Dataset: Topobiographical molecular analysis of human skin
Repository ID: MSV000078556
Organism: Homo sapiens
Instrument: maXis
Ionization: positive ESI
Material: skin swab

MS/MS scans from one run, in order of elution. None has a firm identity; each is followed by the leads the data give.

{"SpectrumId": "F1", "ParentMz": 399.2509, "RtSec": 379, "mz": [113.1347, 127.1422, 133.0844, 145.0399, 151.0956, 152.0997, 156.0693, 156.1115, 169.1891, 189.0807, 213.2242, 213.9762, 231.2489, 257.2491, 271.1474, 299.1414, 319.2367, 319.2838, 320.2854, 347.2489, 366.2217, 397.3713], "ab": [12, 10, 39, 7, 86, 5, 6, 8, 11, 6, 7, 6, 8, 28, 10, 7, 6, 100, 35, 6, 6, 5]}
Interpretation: Likely formula C18H39O7P ([M+H]+, ion C18H40O7P+). A better scan would help confirm this. Estimated probability 0.72.
Annotated peaks: 133.0844 C6H13O3+ | 151.0956 C6H15O4+ | 319.2367 C17H36O3P+ loss of CH4O4 | 319.2838 C18H39O4+ loss of HPO3

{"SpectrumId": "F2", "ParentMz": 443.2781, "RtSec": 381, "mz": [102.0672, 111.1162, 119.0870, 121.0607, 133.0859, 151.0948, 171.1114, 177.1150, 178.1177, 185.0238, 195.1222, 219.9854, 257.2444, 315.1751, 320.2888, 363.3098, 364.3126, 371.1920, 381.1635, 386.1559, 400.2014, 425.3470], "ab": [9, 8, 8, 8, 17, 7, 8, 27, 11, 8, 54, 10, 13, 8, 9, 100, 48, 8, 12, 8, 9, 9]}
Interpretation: [M+H]+ of C20H43O8P; a weak lead is CCCCCCCCCCCCOCCOCCOCCOCCOP(=O)(O)O or something close to it. A better scan would help confirm this. Estimated probability 0.59.
Annotated peaks: 111.1162 C8H15+ | 133.0859 C6H13O3+ | 151.0948 C6H15O4+ | 195.1222 C8H19O5+ | 257.2444 C16H33O2+ loss of C4H11O6P | 363.3098 C20H43O5+ loss of HPO3
Possible structures for C20H43O8P [M+H]+ (probability): CCCCCCCCCCCCOCCOCCOCCOCCOP(=O)(O)O 0.59 | other 0.41

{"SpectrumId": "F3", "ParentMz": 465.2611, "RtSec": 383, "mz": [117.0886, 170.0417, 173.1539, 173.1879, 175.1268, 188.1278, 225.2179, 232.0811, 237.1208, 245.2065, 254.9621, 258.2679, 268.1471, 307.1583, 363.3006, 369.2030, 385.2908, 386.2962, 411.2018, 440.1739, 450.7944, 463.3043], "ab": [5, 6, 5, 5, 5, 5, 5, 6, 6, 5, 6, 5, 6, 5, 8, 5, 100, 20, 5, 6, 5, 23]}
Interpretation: Tentative composition C20H43NaO8P+. This ion alone may not settle the call. Estimated probability 0.65.
Annotated peaks: 117.0886 C6H13O2+ | 173.1539 C10H21O2+ | 173.1879 C11H25O+ | 225.2179 C15H29O+ | 369.2030 C16H34O7P+ loss of C4H9NaO | 385.2908 C20H42NaO5+ loss of HPO3

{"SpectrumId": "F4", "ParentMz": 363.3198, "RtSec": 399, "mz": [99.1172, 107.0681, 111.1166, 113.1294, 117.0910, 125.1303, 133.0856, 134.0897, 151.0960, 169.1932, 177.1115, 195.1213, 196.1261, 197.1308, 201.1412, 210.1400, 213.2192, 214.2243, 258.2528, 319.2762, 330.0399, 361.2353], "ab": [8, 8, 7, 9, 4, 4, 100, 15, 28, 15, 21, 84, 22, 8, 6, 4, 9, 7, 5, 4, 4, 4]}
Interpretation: Tentative composition C19H43N2O4+. This ion alone may not settle the call. Estimated probability 0.53.
Annotated peaks: 99.1172 C7H15+ | 107.0681 C4H11O3+ | 111.1166 C8H15+ | 117.0910 C6H13O2+ | 125.1303 C9H17+ | 151.0960 C6H15O4+ | 169.1932 C12H25+ loss of C7H18N2O4 | 213.2192 C14H29O+ loss of C5H14N2O3

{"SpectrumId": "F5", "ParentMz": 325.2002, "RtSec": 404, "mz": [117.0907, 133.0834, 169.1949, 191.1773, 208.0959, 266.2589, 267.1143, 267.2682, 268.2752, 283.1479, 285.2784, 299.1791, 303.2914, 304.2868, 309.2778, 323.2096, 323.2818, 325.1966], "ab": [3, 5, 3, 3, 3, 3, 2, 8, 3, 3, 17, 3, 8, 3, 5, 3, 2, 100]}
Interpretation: Tentative composition C16H30NaO5+. This ion alone may not settle the call.

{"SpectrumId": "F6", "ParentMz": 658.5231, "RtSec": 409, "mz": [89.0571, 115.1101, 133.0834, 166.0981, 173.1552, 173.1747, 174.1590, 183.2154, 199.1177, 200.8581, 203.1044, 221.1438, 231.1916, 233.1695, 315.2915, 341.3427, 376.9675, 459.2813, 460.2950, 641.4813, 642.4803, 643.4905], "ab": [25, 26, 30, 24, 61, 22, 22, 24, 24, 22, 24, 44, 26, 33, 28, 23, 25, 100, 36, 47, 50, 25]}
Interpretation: Tentative composition C37H72NO8+. The call may need more than this one scan.

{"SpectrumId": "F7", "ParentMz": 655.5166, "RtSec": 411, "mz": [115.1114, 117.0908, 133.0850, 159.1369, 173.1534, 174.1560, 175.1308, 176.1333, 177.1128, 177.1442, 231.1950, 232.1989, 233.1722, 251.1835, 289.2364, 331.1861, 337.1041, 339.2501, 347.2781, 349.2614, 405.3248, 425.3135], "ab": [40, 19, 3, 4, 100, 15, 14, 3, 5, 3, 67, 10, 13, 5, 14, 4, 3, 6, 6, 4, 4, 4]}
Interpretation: Tentative composition C36H72NaO8+. A better scan would help confirm this. Estimated probability 0.67.
Annotated peaks: 115.1114 C7H15O+ | 117.0908 C6H13O2+ | 159.1369 C9H19O2+ | 173.1534 C10H21O2+ | 175.1308 C9H19O3+ | 231.1950 C13H27O3+ | 233.1722 C12H25O4+ | 251.1835 C12H27O5+ | 289.2364 C16H33O4+ | 347.2781 C19H39O5+ | 425.3135 C21H45O8+
Possible structures for C18H36O4 [2M+Na]+ (probability): 9,10-Dihydroxystearic acid, CCCCCCCCC(O)C(O)CCCCCCCC(=O)O 0.15 | other 0.85

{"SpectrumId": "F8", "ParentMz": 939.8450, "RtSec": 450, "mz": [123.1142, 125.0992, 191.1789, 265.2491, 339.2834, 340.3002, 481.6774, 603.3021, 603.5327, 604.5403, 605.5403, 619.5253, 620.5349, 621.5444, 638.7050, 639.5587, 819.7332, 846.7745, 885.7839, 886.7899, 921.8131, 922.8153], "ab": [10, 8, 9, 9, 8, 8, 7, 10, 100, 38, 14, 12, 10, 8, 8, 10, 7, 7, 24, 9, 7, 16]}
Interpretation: Likely formula C61H110O6 ([M+H]+, ion C61H111O6+). Estimated probability 0.75.
Annotated peaks: 191.1789 C14H23+ | 265.2491 C18H33O+ | 339.2834 C21H39O3+ | 603.5327 C39H71O4+ | 605.5403 C39H73O4+ | 619.5253 C39H71O5+ | 621.5444 C39H73O5+ | 639.5587 C39H75O6+ | 819.7332 C52H99O6+ loss of C9H12 | 885.7839 C57H105O6+ loss of C4H6 | 921.8131 C61H109O5+ loss of H2O

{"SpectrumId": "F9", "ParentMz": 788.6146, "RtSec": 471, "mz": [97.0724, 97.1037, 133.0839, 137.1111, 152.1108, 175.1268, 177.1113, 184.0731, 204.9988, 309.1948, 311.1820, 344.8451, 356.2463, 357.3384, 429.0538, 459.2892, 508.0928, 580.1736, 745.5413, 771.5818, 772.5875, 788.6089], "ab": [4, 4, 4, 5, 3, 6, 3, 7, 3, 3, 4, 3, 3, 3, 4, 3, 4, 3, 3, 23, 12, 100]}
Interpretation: Tentative composition C40H86NO13+. A better scan would help confirm this.

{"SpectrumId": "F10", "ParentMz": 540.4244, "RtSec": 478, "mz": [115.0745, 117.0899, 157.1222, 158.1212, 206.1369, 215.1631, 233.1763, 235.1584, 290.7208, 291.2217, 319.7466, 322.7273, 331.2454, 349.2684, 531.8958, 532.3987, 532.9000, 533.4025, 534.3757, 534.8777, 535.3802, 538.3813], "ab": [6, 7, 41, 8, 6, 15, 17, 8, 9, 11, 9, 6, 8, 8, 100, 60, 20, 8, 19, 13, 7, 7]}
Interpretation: Tentative composition C29H59NNaO6+. This ion alone may not settle the call.

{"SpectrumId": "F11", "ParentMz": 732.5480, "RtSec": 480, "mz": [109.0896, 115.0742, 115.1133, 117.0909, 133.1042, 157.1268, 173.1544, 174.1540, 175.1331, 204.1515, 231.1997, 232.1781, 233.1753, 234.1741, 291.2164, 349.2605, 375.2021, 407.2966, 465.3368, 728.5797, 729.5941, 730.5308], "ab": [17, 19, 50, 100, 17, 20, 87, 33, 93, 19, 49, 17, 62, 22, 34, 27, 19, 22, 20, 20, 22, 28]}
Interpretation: Tentative composition C36H78NO13+. Estimated probability 0.60.
Annotated peaks: 115.0742 C6H11O2+ | 117.0909 C6H13O2+ | 173.1544 C10H21O2+ | 175.1331 C9H19O3+ | 233.1753 C12H25O4+ | 291.2164 C15H31O5+

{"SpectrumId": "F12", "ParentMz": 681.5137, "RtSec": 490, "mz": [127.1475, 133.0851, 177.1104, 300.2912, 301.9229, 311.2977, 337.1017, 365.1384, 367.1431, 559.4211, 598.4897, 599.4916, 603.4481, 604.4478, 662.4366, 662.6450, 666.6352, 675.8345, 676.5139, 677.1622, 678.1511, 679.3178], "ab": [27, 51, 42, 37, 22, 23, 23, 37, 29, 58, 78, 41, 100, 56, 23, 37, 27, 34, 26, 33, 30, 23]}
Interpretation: Tentative composition C36H73O11+. This ion alone may not settle the call.

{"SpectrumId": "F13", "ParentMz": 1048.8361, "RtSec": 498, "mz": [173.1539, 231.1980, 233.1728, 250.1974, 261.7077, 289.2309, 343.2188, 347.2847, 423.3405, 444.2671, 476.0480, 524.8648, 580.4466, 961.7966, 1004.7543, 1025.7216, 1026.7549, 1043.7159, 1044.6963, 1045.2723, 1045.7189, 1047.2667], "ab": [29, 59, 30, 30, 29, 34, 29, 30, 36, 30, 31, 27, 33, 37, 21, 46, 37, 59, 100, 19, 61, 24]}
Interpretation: Tentative composition C67H111NNaO6+. This ion alone may not settle the call.

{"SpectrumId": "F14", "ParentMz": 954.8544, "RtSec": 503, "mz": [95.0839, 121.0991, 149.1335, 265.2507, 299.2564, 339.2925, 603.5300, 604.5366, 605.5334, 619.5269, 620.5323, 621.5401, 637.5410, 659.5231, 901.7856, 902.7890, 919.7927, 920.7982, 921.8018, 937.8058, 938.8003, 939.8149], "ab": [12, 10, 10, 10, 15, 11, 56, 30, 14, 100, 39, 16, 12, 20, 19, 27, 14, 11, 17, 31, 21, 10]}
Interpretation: Tentative composition C61H112NO6+. Estimated probability 0.75.
Annotated peaks: 95.0839 C7H11+ | 121.0991 C9H13+ | 149.1335 C11H17+ | 265.2507 C18H33O+ | 299.2564 C18H35O3+ | 603.5300 C39H71O4+ | 619.5269 C39H71O5+ | 621.5401 C39H73O5+ | 637.5410 C39H73O6+ | 659.5231 C41H71O6+ | 902.7890 C60H104NO4+ loss of CH8O2 | 920.7982 C60H106NO5+ loss of CH6O

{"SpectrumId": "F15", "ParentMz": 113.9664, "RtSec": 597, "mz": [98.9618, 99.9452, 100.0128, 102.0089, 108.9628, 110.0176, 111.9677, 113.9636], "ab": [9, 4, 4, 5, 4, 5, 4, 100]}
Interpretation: Reads as inorganic or metal-containing ion. Estimated probability 0.80.

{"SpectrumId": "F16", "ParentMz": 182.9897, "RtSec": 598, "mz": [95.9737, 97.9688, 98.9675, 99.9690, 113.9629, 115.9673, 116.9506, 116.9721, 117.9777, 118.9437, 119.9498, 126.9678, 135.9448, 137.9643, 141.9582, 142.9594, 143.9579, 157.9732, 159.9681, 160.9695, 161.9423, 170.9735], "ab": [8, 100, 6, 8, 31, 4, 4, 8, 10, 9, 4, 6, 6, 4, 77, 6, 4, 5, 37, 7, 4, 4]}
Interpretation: Reads as inorganic or metal-containing ion. Estimated probability 0.80.
